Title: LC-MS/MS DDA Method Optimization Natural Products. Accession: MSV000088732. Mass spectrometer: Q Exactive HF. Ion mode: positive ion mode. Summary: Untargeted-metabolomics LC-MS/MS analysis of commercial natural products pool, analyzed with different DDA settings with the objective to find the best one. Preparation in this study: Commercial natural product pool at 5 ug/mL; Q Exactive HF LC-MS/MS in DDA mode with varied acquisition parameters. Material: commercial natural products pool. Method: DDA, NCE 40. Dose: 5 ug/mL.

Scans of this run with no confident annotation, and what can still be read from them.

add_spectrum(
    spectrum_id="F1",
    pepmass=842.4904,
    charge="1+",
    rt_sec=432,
    ms2=[(71.086,10,"C5H11+"),(81.070,5,"C6H9+"),(83.050,26,"C5H7O+"),(87.045,3),(88.076,12,"C4H10NO+"),(98.097,6,"C6H12N+"),(99.081,16,"C6H11O+"),(109.065,100,"C7H9O+"),(114.092,3),(116.071,7,"C5H10NO2+"),(156.102,5,"C8H14NO2+"),(174.113,18,"C8H16NO3+")]
)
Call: [M+H]+ of C43H71NO15; a weak lead is CCCCCC(=O)OC1C(C)OC(OC2C(C)OC(OC3C(CC=O)CC(C)C(O)C=CC=CCC(C)OC(=O)CC(OC(C)=O)C3OC)C(O)C2N(C)C)CC1(C)O or something close to it. Likely class: Carboxylic acids and derivatives.
Candidates for C43H71NO15 [M+H]+, with the chance of each: CCCCCC(=O)OC1C(C)OC(OC2C(C)OC(OC3C(CC=O)CC(C)C(O)C=CC=CCC(C)OC(=O)CC(OC(C)=O)C3OC)C(O)C2N(C)C)CC1(C)O (16%) | COC1C(OC(C)=O)CC(=O)OC(C)CC=CC=CC(O)C(C)CC(CC=O)C1OC1OC(C)C(OC2CC(C)(O)C(OC(=O)CCC(C)C)C(C)O2)C(N(C)C)C1O (10%) | CCC(=O)OC1CC(=O)OC(C)CC=CC=CC(O)C(C)CC(CC=O)C(OC2OC(C)C(OC3CC(C)(O)C(OC(=O)CC(C)C)C(C)O3)C(N(C)C)C2O)C1OC (3%) | not listed (71%)

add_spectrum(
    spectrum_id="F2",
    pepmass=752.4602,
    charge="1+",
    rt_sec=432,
    ms2=[(79.925,3),(86.097,7,"C5H12N+"),(100.076,100,"C5H10NO+"),(120.081,8,"C8H10N+"),(130.874,4),(169.123,4,"C10H17O2+"),(171.044,4,"C11H7O2+"),(192.909,3),(261.160,39,"C15H21N2O2+"),(289.155,10,"C16H21N2O3+")]
)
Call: Ion formula probably C41H62N5O8+.

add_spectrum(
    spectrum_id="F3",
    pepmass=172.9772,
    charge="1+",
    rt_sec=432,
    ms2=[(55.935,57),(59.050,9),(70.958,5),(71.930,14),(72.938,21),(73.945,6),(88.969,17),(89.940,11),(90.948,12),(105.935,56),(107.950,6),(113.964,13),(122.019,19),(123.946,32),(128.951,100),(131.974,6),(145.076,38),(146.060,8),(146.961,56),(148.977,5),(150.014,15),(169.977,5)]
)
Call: Reads as inorganic or metal-containing ion.

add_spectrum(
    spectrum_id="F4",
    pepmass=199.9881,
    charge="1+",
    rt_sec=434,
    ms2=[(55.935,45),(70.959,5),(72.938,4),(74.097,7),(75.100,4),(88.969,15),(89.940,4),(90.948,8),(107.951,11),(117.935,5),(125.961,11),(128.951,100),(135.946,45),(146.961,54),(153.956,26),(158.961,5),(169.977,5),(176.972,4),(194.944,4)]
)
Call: Reads as inorganic or metal-containing ion.

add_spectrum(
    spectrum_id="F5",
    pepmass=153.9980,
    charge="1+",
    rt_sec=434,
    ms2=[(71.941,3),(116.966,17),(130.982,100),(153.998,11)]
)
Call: Reads as inorganic or metal-containing ion.

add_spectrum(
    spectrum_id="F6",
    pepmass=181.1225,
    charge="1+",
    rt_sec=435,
    ms2=[(57.071,3,"C4H9+"),(59.050,3,"C3H7O+"),(69.070,3,"C5H9+"),(79.055,3,"C6H7+"),(81.070,7,"C6H9+"),(93.070,13,"C7H9+ loss of C4H8O2"),(95.086,17,"C7H11+ loss of C4H6O2"),(107.086,31,"C8H11+ loss of C3H6O2"),(111.968,4),(116.973,13),(119.086,4,"C9H11+ loss of C2H6O2"),(121.065,3,"C8H9O+ loss of C3H8O"),(121.101,23,"C9H13+ loss of C2H4O2"),(123.081,5,"C8H11O+ loss of C3H6O"),(129.986,5),(130.982,5),(135.117,60,"C10H15+ loss of CH2O2"),(139.076,9,"C8H11O2+ loss of C3H6"),(145.101,13,"C11H13+ loss of 2 H2O"),(157.994,5),(163.112,44,"C11H15O+ loss of H2O"),(181.122,100,"precursor")]
)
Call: [M+H]+ of C11H16O2, probably Dihydroactinidiolide, CC1(C)CCCC2(C)OC(=O)C=C12. Likely class: Benzofurans.
Candidates for C11H16O2 [M+H]+, with the chance of each: Dihydroactinidiolide, CC1(C)CCCC2(C)OC(=O)C=C12 (82%) | not listed (18%)

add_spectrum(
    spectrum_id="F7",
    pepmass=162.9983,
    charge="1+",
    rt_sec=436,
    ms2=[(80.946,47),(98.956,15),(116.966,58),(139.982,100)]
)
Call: Reads as inorganic or metal-containing ion.

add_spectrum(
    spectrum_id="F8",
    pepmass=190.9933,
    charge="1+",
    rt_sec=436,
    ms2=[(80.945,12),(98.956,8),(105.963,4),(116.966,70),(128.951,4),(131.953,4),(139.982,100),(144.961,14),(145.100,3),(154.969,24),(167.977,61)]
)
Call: Reads as inorganic or metal-containing ion.

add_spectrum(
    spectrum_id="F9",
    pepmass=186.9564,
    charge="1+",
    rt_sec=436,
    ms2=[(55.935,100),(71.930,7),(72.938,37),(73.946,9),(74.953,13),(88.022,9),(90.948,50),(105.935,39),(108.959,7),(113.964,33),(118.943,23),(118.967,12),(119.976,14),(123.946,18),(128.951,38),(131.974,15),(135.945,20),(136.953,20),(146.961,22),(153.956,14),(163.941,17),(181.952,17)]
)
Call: Reads as inorganic or metal-containing ion.

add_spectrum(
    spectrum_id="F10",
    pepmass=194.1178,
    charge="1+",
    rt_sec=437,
    ms2=[(58.066,31,"C3H8N+"),(82.934,3),(135.044,100,"C8H7O2+ loss of C3H9N"),(141.970,8),(170.973,4),(194.118,44,"precursor")]
)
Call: [M]+ of C11H16NO2; best candidate, uncertain: (4-carboxyphenyl)methyl-trimethylazanium, C[N+](C)(C)Cc1ccc(C(=O)O)cc1.
Candidates for C11H16NO2 [M]+, with the chance of each: (4-carboxyphenyl)methyl-trimethylazanium, C[N+](C)(C)Cc1ccc(C(=O)O)cc1 (56%) | (3-carboxyphenyl)methyl-trimethylazanium, C[N+](C)(C)Cc1cccc(C(=O)O)c1 (6%) | not listed (38%)

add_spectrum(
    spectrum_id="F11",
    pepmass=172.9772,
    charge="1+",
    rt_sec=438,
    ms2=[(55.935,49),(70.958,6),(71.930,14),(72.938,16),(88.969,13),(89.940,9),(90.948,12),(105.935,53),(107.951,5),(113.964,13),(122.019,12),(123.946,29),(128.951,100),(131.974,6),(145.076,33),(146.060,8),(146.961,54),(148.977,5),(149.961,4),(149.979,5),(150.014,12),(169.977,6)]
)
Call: Reads as inorganic or metal-containing ion.

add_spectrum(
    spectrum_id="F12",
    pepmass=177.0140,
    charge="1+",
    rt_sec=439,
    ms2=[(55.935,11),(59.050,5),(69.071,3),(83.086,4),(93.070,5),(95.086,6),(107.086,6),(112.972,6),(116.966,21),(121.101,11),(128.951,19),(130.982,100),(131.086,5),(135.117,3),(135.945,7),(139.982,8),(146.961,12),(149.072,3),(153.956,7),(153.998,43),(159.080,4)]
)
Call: Reads as inorganic or metal-containing ion. A better scan would help confirm this.

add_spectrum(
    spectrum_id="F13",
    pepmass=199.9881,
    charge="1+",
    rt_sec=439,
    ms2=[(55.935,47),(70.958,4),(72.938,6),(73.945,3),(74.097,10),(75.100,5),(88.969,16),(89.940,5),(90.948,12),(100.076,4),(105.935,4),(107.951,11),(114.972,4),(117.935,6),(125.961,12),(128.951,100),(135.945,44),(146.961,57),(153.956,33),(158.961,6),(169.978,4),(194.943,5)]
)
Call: Reads as inorganic or metal-containing ion.

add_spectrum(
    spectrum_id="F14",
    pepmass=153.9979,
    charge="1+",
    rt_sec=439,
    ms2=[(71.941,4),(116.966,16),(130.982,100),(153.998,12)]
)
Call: Reads as inorganic or metal-containing ion.

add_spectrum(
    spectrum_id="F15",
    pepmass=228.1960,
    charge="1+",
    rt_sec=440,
    ms2=[(55.055,30,"C4H7+"),(55.935,6),(57.071,17,"C4H9+"),(60.045,12),(67.055,38,"C5H7+"),(69.071,20,"C5H9+"),(71.086,6,"C5H11+"),(81.070,41,"C6H9+"),(83.086,32,"C6H11+"),(90.948,9),(95.086,100,"C7H11+"),(97.102,16,"C7H13+"),(107.085,6,"C8H11+"),(109.101,43,"C8H13+"),(113.964,6),(123.117,7,"C9H15+"),(128.951,7),(133.101,8,"C10H13+ loss of C3H13NO2"),(163.940,7),(175.147,7),(181.950,7),(204.967,17)]
)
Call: Likely formula C13H22O2 ([M+NH4]+, ion C13H26NO2+).

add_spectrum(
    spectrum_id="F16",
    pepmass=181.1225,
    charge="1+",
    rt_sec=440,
    ms2=[(59.050,6,"C3H7O+"),(69.071,6,"C5H9+"),(73.048,4),(81.071,11,"C6H9+"),(93.070,17,"C7H9+ loss of C4H8O2"),(95.086,16,"C7H11+ loss of C4H6O2"),(97.065,5,"C6H9O+ loss of C5H8O"),(107.086,33,"C8H11+ loss of C3H6O2"),(111.969,9),(116.973,28),(121.102,24,"C9H13+ loss of C2H4O2"),(123.081,7,"C8H11O+ loss of C3H6O"),(125.060,6,"C7H9O2+ loss of C4H8"),(129.986,13),(130.982,8),(135.117,63,"C10H15+ loss of CH2O2"),(139.075,12,"C8H11O2+ loss of C3H6"),(145.102,14,"C11H13+ loss of 2 H2O"),(153.128,6,"C10H17O+ loss of CO"),(157.994,6),(163.112,55,"C11H15O+ loss of H2O"),(181.122,100,"precursor")]
)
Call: [M+H]+ of C11H16O2, probably Dihydroactinidiolide, CC1(C)CCCC2(C)OC(=O)C=C12. Likely class: Benzofurans.
Candidates for C11H16O2 [M+H]+, with the chance of each: Dihydroactinidiolide, CC1(C)CCCC2(C)OC(=O)C=C12 (81%) | not listed (19%)

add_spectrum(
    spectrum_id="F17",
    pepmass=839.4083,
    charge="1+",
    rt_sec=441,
    ms2=[(70.066,17,"C4H8N+"),(72.081,4),(89.067,3),(95.049,4,"C6H7O+"),(95.085,4),(97.076,21,"C5H9N2+"),(98.084,8),(99.092,100,"C5H11N2+"),(100.100,6),(101.108,57,"C5H13N2+"),(107.086,5,"C8H11+"),(109.064,4),(114.102,3),(123.080,5,"C8H11O+"),(299.064,4),(325.083,6,"C17H13N2O5+"),(353.077,13,"C18H13N2O6+")]
)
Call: [M+H]+ of C43H58N4O13; a weak lead is COC1C=COC2(C)Oc3c(C)c(O)c4c(O)c(c(C=NN5CCN(C)CC5)c(O)c4c3C2=O)NC(=O)C(C)=CC=CC(CO)C(O)C(C)C(O)C(C)C(OC(C)=O)C1C or something close to it. Likely class: Naphthofurans.
Candidates for C43H58N4O13 [M+H]+, with the chance of each: COC1C=COC2(C)Oc3c(C)c(O)c4c(O)c(c(C=NN5CCN(C)CC5)c(O)c4c3C2=O)NC(=O)C(C)=CC=CC(C)(O)C(O)C(C)C(O)C(C)C(OC(C)=O)C1C (9%) | COC1C=COC2(C)Oc3c(C)c(O)c4c(O)c(c(C=NN5CCN(C)CC5)c(O)c4c3C2=O)NC(=O)C2(C)OC2C=CC(C)C(O)C(C)C(O)C(C)C(OC(C)=O)C1C (7%) | COC1C=COC2(C)Oc3c(C)c(O)c4c(O)c(c(C=NN5CCN(C)CC5)c(O)c4c3C2=O)NC(=O)C(C)=CC2OC2C(C)C(O)C(C)C(O)C(C)C(OC(C)=O)C1C (6%) | COC1C=COC2(C)Oc3c(C)c(O)c4c(O)c(c(C=NN5CCN(C)CC5)c(O)c4c3C2=O)NC(=O)C(C)=CC=CC(CO)C(O)C(C)C(O)C(C)C(OC(C)=O)C1C (5%) | COC1C=COC2(C)Oc3c(C)c(O)c4c(O)c(c(C=NN5CCN(C)CC5)c(O)c4c3C2=O)NC(=O)C(C)=CC=CC(C)C(O)C(C)C(O)C(C)C(OC(C)=O)C1(C)O (5%) | not listed (68%)

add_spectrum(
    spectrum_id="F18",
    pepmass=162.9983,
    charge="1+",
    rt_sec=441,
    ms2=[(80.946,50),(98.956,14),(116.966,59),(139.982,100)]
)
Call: Reads as inorganic or metal-containing ion.

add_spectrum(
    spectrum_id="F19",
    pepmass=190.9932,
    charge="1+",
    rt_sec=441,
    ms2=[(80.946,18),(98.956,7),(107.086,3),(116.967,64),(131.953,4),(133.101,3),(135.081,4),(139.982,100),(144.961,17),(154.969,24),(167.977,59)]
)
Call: Reads as inorganic or metal-containing ion.

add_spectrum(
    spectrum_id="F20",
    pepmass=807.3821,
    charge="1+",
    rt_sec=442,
    ms2=[(56.050,24,"C3H6N+"),(58.066,21,"C3H8N+"),(70.066,18,"C4H8N+"),(72.081,4,"C4H10N+"),(95.049,3),(97.065,3),(97.077,19,"C5H9N2+"),(98.084,7),(99.092,100,"C5H11N2+"),(100.100,5),(101.108,56,"C5H13N2+"),(107.086,3),(109.065,4),(299.068,4),(307.070,4),(325.081,6),(335.064,3),(338.052,4,"C14H12NO9+"),(353.077,14,"C18H13N2O6+")]
)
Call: [M+H]+ of C42H54N4O12; a weak lead is COC1C=COC2(C)Oc3c4c(O)c5c(O)c(c(C=NN6CCN(C)CC6)c(O)c5c3C2=O)NC(=O)C(C)=CC=CC(C)C(O)C(C)C(O)C(C)C(OC(C)=O)C41C or something close to it. Likely class: Naphthofurans.
Candidates for C42H54N4O12 [M+H]+, with the chance of each: CC(=O)OC1C(C)C(O)C=COC2(C)Oc3c(C)c(O)c4c(c3C2=O)C(=O)C(C=NN2CCN(C)CC2)=C(NC(=O)C(C)=CC=CC(C)C(O)C(C)C(O)C1C)C4=O (in silico) (9%) | COC1C=COC2(C)Oc3c4c(O)c5c(O)c(c(C=NN6CCN(C)CC6)c(O)c5c3C2=O)NC(=O)C(C)=CC=CC(C)C(O)C(C)C(O)C(C)C(OC(C)=O)C41C (6%) | COC1C=COC2(C)Oc3c(C)c(O)c4c(c3C2=O)C(=O)c2c(NN3CCN(C)CC3)c(c(=O)[nH]c2=C4O)=CC=CC(C)C(O)C(C)C(O)C(C)C(OC(C)=O)C1C (4%) | not listed (81%)

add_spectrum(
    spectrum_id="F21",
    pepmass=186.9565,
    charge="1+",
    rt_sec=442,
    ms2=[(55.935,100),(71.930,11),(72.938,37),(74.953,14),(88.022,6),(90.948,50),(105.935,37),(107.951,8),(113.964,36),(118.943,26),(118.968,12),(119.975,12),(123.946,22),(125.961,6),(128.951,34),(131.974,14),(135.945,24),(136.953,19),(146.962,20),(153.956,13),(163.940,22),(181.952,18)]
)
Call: Reads as inorganic or metal-containing ion.

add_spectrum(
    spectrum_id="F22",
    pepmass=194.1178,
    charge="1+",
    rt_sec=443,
    ms2=[(58.066,28,"C3H8N+"),(82.934,3),(135.044,100,"C8H7O2+ loss of C3H9N"),(141.971,8),(156.958,3),(171.015,6),(194.118,46,"precursor")]
)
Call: [M]+ of C11H16NO2; best candidate, uncertain: (4-carboxyphenyl)methyl-trimethylazanium, C[N+](C)(C)Cc1ccc(C(=O)O)cc1.
Candidates for C11H16NO2 [M]+, with the chance of each: (4-carboxyphenyl)methyl-trimethylazanium, C[N+](C)(C)Cc1ccc(C(=O)O)cc1 (56%) | (3-carboxyphenyl)methyl-trimethylazanium, C[N+](C)(C)Cc1cccc(C(=O)O)c1 (6%) | not listed (38%)
